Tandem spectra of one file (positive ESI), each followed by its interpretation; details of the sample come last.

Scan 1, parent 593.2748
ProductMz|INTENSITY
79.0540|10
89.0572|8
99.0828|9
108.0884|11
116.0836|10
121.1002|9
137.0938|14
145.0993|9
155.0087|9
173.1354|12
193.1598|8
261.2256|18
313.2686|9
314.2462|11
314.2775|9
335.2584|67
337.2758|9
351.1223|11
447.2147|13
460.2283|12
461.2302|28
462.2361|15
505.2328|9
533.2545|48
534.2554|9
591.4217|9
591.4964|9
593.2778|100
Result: Ion formula probably C35H37N4O5+. A better scan would help confirm this. Estimated probability 0.78. Eluted at 1494 s.
Annotated peaks: 79.0540: C6H7+ | 121.1002: C9H13+ | 137.0938: C7H11N3+• | 155.0087: C5H3N2O4+ | 193.1598: C13H21O+ | 460.2283: C32H30NO2+ | 462.2361: C27H32N3O4+ | 533.2545: C33H33N4O3+ (loss of C2H4O2) | 593.2778: precursor

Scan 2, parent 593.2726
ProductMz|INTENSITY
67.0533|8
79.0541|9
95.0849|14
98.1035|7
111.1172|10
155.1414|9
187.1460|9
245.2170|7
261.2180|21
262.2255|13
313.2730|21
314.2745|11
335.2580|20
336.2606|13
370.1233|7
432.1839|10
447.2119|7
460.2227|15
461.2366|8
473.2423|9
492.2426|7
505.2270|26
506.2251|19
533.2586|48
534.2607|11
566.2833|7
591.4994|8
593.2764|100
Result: Ion formula probably C35H37N4O5+. A better scan would help confirm this. Eluted at 1495 s.

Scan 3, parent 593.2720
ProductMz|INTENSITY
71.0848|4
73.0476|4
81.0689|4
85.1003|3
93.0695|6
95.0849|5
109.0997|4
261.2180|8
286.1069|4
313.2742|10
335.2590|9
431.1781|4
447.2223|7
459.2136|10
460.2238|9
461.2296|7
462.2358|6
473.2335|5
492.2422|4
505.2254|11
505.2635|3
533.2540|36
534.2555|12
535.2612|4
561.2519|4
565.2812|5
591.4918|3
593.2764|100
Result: Ion formula probably C35H37N4O5+. A better scan would help confirm this. Estimated probability 0.79. Eluted at 1496 s.
Annotated peaks: 71.0848: C5H11+ | 81.0689: C6H9+ | 85.1003: C6H13+ | 93.0695: C7H9+ | 95.0849: C7H11+ | 109.0997: C8H13+ | 286.1069: C16H16NO4+ | 462.2358: C27H32N3O4+ | 492.2422: C32H32N2O3+• | 505.2254: C31H29N4O3+ (loss of C4H8O2) | 533.2540: C33H33N4O3+ (loss of C2H4O2) | 561.2519: C34H33N4O4+ (loss of CH4O) | 565.2812: C34H37N4O4+ (loss of CO) | 593.2764: precursor

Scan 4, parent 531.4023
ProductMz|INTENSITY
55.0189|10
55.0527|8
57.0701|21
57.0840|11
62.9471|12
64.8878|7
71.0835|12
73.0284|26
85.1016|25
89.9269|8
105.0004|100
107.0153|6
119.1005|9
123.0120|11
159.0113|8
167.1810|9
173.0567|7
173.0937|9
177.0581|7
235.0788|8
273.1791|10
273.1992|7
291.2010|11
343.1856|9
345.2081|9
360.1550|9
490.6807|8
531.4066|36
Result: Likely CCCCCCCCCCCCOC(=O)CCSCCC(=O)OCCCCCCC(O)CCCCC or a close isomer (C30H58O5S, [M+H]+). A better scan would help confirm this. Estimated probability 0.77. Eluted at 1506 s.
Candidates for C30H58O5S [M+H]+, with the chance of each: Didodecyl 3,3'-sulphinylbispropionate, CCCCCCCCCCCCOC(=O)CC[S+]([O-])CCC(=O)OCCCCCCCCCCCC: 27% | CCCCCCCCCCCCOC(=O)CCSCCC(=O)OCCCCCCC(O)CCCCC: 9% | CCCCCCCCCCCCOC(=O)CCSCCC(=O)OCCCCCCCCCCCCO (in silico): 5% | CCCCCCCCCCCCOC(=O)CCSCC(O)C(=O)OCCCCCCCCCCCC: 5% | not listed: 54%
Annotated peaks: 55.0189: C3H3O+ | 57.0701: C4H9+ | 73.0284: C3H5O2+ | 85.1016: C6H13+ | 105.0004: C3H5O2S+ | 107.0153: C3H7O2S+ | 123.0120: C3H7O3S+ | 159.0113: C6H7O3S+ | 177.0581: C7H13O3S+ | 345.2081: C18H33O4S+ | 531.4066: precursor

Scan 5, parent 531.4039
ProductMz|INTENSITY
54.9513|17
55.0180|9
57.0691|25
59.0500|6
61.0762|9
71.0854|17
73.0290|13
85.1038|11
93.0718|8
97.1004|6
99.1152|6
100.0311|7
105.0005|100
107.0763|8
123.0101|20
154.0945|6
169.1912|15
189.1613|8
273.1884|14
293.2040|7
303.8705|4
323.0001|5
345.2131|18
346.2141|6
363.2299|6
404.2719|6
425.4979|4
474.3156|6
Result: Likely CCCCCCCCCCCCOC(=O)CCSCCC(=O)OCCCCCCC(O)CCCCC or a close isomer (C30H58O5S, [M+H]+). Class: Carboxylic acids and derivatives. Estimated probability 0.74. Eluted at 1506 s.
Candidates for C30H58O5S [M+H]+, with the chance of each: Didodecyl 3,3'-sulphinylbispropionate, CCCCCCCCCCCCOC(=O)CC[S+]([O-])CCC(=O)OCCCCCCCCCCCC: 22% | CCCCCCCCCCCCOC(=O)CCSCCC(=O)OCCCCCCC(O)CCCCC: 8% | not listed: 70%
Annotated peaks: 55.0180: C3H3O+ | 57.0691: C4H9+ | 59.0500: C3H7O+ | 71.0854: C5H11+ | 73.0290: C3H5O2+ | 97.1004: C7H13+ | 105.0005: C3H5O2S+ | 123.0101: C3H7O3S+ | 273.1884: C15H29O2S+

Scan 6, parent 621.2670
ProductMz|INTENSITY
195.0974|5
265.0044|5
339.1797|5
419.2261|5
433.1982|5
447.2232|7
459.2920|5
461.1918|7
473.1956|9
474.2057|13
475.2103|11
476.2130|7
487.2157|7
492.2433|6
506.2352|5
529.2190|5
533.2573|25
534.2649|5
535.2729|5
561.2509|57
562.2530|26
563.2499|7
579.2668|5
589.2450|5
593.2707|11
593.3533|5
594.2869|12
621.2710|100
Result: Ion formula probably C33H42NaO10+. A better scan would help confirm this. Estimated probability 0.78. Eluted at 1507 s.
Annotated peaks: 195.0974: C9H16NaO3+ | 447.2232: C21H35O10+ | 459.2920: C31H39O3+ | 473.1956: C27H30NaO6+ | 476.2130: C27H33NaO6+• | 492.2433: C28H37NaO6+• | 561.2509: C33H37O8+ (loss of H5NaO2) | 593.2707: C32H42NaO9+ (loss of CO) | 621.2710: precursor

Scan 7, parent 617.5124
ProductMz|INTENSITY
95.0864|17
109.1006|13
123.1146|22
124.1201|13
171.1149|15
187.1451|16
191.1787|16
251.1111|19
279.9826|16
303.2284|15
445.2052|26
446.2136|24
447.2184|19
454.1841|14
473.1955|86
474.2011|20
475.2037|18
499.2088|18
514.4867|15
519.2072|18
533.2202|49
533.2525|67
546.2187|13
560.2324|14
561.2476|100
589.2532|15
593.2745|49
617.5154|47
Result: Ion formula probably C39H69O5+. Some main peaks are unassigned, so the spectrum may be mixed. Eluted at 1513 s.

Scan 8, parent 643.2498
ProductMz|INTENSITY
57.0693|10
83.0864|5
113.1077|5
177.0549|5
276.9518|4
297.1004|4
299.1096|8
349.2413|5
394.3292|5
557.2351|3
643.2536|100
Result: Ion C36H36N4NaO6+, likely [M+Na]+ of C36H36N4O6; structure open. Another ion of the same compound would help confirm this. Estimated probability 0.71. Eluted at 1514 s.
Annotated peaks: 57.0693: C4H9+ | 83.0864: C6H11+ | 113.1077: C6H13N2+ | 177.0549: C10H9O3+ | 299.1096: C13H16N4NaO3+ | 643.2536: precursor

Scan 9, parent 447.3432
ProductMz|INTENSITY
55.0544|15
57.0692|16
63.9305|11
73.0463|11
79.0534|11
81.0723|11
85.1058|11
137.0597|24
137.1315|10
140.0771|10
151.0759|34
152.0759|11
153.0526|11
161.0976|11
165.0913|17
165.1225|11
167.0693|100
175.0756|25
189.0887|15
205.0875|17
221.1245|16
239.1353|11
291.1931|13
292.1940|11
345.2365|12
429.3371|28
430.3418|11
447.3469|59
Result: Ion formula probably C28H47O4+. A better scan would help confirm this. Estimated probability 0.89. Eluted at 1515 s.
Annotated peaks: 55.0544: C4H7+ | 57.0692: C4H9+ | 79.0534: C6H7+ | 137.0597: C8H9O2+ | 137.1315: C10H17+ | 151.0759: C9H11O2+ | 165.0913: C10H13O2+ | 167.0693: C9H11O3+ | 175.0756: C11H11O2+ | 291.1931: C18H27O3+ | 429.3371: C28H45O3+ (loss of H2O) | 447.3469: precursor

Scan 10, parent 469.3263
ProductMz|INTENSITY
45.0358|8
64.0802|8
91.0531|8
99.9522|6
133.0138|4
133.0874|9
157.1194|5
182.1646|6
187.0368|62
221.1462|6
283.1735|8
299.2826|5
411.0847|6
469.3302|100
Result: Ion formula probably C30H45O4+. A better scan would help confirm this. Eluted at 1516 s.

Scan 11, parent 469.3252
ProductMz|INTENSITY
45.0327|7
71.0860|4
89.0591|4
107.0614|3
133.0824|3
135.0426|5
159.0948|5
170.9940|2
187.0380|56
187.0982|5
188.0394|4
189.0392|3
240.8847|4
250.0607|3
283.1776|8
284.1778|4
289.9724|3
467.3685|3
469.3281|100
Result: Ion formula probably C30H45O4+. A better scan would help confirm this. Estimated probability 0.69. Eluted at 1517 s.
Candidates for C30H44O4 [M+H]+, with the chance of each: CCCCCCCCC=CCCCCCCCCOc1cc(C(=O)OC)c(O)c2ccccc12: 20% | not listed: 80%
Annotated peaks: 45.0327: C2H5O+ | 71.0860: C5H11+ | 135.0426: C8H7O2+ | 187.0380: C11H7O3+ | 469.3281: precursor

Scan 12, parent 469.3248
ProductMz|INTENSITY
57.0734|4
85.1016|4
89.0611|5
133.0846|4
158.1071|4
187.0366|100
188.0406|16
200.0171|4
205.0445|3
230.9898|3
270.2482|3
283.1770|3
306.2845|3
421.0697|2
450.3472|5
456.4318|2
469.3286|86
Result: Ion formula probably C28H46NaO4+. Another ion of the same compound would help confirm this. Estimated probability 0.88. Eluted at 1518 s.
Annotated peaks: 85.1016: C6H13+ | 187.0366: C9H8NaO3+ | 469.3286: precursor

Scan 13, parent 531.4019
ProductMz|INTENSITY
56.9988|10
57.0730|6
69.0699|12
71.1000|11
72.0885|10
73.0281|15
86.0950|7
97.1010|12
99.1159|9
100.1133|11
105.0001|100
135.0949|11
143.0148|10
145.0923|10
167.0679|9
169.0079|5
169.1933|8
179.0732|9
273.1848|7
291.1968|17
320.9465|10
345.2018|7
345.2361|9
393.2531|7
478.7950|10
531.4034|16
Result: Tentatively CCCCCCCCCCCCOC(=O)CCSCCC(=O)OCCCCCCC(O)CCCCC or a related isomer (C30H58O5S, [M+H]+). A better scan would help confirm this. Estimated probability 0.70. Eluted at 1525 s.
Candidates for C30H58O5S [M+H]+, with the chance of each: Didodecyl 3,3'-sulphinylbispropionate, CCCCCCCCCCCCOC(=O)CC[S+]([O-])CCC(=O)OCCCCCCCCCCCC: 14% | CCCCCCCCCCCCOC(=O)CCSCCC(=O)OCCCCCCC(O)CCCCC: 8% | not listed: 78%
Annotated peaks: 69.0699: C5H9+ | 73.0281: C3H5O2+ | 97.1010: C7H13+ | 99.1159: C7H15+ | 105.0001: C3H5O2S+ | 143.0148: C6H7O2S+ | 179.0732: C7H15O3S+ | 273.1848: C18H25O2+ | 531.4034: precursor

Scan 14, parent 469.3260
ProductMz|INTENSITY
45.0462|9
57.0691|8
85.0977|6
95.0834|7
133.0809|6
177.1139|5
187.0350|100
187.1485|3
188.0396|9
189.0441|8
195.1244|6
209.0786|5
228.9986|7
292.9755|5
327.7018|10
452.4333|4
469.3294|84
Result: Ion formula probably C30H45O4+. A better scan would help confirm this. Some main peaks are unassigned, so the spectrum may be mixed. Eluted at 1531 s.

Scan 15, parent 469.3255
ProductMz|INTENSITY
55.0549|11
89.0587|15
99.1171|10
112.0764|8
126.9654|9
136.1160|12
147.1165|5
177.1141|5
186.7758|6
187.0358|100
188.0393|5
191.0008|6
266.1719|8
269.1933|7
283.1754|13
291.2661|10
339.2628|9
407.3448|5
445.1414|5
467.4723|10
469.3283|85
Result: Ion formula probably C30H45O4+. A better scan would help confirm this. Some main peaks are unassigned, so the spectrum may be mixed. Eluted at 1531 s.

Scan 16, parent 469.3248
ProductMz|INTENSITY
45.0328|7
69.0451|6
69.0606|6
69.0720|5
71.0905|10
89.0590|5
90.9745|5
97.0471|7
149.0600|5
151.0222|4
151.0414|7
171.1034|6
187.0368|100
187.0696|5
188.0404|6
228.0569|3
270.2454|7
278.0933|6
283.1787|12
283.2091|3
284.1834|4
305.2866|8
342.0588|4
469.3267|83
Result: Ion formula probably C28H46NaO4+. Another ion of the same compound would help confirm this. Estimated probability 0.88. Eluted at 1532 s.
Annotated peaks: 45.0328: C2H5O+ | 149.0600: C9H9O2+ | 187.0368: C9H8NaO3+ | 469.3267: precursor

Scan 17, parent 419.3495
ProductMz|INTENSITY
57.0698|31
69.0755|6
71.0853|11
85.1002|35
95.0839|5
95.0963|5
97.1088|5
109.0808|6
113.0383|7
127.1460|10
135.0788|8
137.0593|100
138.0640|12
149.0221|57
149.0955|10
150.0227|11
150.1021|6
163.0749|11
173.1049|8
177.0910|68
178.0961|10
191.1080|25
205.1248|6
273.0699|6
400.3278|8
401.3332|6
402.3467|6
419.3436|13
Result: Ion C27H47O3+, likely [M+H]+ of C27H46O3; structure open. Class: Prenol lipids. Estimated probability 0.86. Eluted at 1532 s.
Candidates for C27H46O3 [M+H]+, with the chance of each: Cc1cc(O)cc2c1OC(C)(CCCC(C)CCCC(C)CCCC(C)CO)CC2: 10% | not listed: 90%
Annotated peaks: 57.0698: C4H9+ | 71.0853: C5H11+ | 85.1002: C6H13+ | 113.0383: C9H5+ | 137.0593: C8H9O2+ | 149.0955: C10H13O+ | 163.0749: C10H11O2+ | 177.0910: C11H13O2+

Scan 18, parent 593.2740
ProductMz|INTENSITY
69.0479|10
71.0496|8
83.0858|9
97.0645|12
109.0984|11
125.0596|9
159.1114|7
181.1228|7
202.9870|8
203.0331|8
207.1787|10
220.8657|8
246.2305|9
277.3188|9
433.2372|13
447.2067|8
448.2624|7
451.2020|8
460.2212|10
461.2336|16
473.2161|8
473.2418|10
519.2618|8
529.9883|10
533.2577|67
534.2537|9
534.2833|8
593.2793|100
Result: Ion formula probably C35H37N4O5+. A better scan would help confirm this. Estimated probability 0.77. Eluted at 1532 s.
Annotated peaks: 71.0496: C4H7O+ | 83.0858: C6H11+ | 97.0645: C6H9O+ | 125.0596: C7H9O2+ | 159.1114: C7H15N2O2+ | 181.1228: C11H17O2+ | 203.0331: C11H7O4+ | 447.2067: C30H27N2O2+ | 448.2624: C32H34NO+ | 460.2212: C27H30N3O4+ | 461.2336: C30H29N4O+ | 473.2161: C27H29N4O4+ | 473.2418: C29H33N2O4+ | 533.2577: C33H33N4O3+ (loss of C2H4O2) | 534.2537: C34H34N2O4+• | 593.2793: precursor

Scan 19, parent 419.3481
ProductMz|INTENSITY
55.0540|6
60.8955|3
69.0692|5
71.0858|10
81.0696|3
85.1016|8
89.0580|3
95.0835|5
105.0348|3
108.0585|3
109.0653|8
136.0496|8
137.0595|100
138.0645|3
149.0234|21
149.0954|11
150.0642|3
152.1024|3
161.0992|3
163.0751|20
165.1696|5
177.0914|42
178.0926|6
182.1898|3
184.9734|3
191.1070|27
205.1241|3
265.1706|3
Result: Ion C27H47O3+, likely [M+H]+ of C27H46O3; structure open. Class: Prenol lipids. Estimated probability 0.86. Eluted at 1533 s.
Candidates for C27H46O3 [M+H]+, with the chance of each: Cc1cc(O)cc2c1OC(C)(CCCC(C)CCCC(C)CCCC(C)CO)CC2: 10% | not listed: 90%
Annotated peaks: 55.0540: C4H7+ | 69.0692: C5H9+ | 71.0858: C5H11+ | 85.1016: C6H13+ | 109.0653: C7H9O+ | 137.0595: C8H9O2+ | 149.0954: C10H13O+ | 163.0751: C10H11O2+ | 177.0914: C11H13O2+ | 191.1070: C12H15O2+

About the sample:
Organism: Nepenthes x ventrata
MS platform: Bruker Daltonics maXis series
Treatment: fed Drosophila melanogaster
Extract: polar (methanol buffer)
Time: 72 h
Material: leaf blade
Method: diluted 1:10 injection, positive mode
Title: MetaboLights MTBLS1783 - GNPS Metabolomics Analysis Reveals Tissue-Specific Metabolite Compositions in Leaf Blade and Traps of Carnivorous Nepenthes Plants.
